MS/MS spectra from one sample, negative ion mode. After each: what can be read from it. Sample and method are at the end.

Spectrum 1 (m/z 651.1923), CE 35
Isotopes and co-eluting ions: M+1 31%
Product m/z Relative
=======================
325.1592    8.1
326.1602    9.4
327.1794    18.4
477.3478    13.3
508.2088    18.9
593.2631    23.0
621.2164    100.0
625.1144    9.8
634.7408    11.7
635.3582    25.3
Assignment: Best ion formula, uncertain: C30H35O16-. This scan alone may not settle the call. Much of the strong signal is not assigned to this ion. Eluted at 2557 s.

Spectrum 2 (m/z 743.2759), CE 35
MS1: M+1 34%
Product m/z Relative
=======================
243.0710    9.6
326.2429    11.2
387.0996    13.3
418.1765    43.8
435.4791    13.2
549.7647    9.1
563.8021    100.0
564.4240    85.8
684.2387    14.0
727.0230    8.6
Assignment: Best ion formula, uncertain: C34H47O18-. This scan alone may not settle the call. Much of the strong signal is not assigned to this ion. Eluted at 2558 s.

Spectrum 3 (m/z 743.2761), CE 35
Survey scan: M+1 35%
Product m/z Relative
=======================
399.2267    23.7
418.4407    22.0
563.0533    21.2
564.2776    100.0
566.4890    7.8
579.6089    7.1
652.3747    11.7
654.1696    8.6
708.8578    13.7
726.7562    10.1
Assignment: Best ion formula, uncertain: C34H47O18-. This scan alone may not settle the call. Eluted at 2560 s.

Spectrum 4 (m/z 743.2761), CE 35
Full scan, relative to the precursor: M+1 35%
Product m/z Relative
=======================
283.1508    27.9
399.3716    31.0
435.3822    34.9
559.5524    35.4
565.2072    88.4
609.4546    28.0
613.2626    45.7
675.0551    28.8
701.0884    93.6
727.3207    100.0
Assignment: Best ion formula, uncertain: C34H47O18-. This scan alone may not settle the call. Much of the strong signal is not assigned to this ion. Eluted at 2561 s.

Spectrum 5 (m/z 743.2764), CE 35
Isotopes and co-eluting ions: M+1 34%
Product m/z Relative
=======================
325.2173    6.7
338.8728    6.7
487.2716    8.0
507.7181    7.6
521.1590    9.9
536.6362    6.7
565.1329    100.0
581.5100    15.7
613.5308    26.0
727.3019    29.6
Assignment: Best ion formula, uncertain: C34H47O18-. This scan alone may not settle the call. Much of the strong signal is not assigned to this ion. Eluted at 2563 s.

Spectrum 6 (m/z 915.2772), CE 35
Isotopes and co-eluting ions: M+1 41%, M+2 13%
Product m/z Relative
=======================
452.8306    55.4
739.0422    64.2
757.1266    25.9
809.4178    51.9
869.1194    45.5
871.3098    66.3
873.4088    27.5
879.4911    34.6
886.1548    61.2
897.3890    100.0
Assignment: Best ion formula, uncertain: C40H51O24-. Much of the strong signal is not assigned to this ion. Eluted at 2565 s.

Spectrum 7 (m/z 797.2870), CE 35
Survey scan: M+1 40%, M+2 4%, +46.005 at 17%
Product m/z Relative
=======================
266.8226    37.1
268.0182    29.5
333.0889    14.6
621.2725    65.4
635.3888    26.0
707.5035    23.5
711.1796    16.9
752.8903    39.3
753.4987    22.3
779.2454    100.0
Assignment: Best ion formula, uncertain: C37H49O19-. Much of the strong signal is not assigned to this ion. Eluted at 2568 s.

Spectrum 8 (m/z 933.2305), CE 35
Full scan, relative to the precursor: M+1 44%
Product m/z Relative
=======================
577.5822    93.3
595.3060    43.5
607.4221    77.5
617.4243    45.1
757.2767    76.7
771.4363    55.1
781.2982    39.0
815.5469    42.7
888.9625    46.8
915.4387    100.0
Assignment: Best ion formula, uncertain: C42H45O24-. This scan alone may not settle the call. Much of the strong signal is not assigned to this ion. Eluted at 2568 s.

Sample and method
Listed for the study as a whole: Petroselinum crispum, blank sample
Instrument: LTQ-FT (Thermo Fisher Scientific)
This injection: cultivar: Paramount; treatment: greenhouse grown, 15N labeled; tissue: shoot
Title: LC-MS analysis of parsley
Accession: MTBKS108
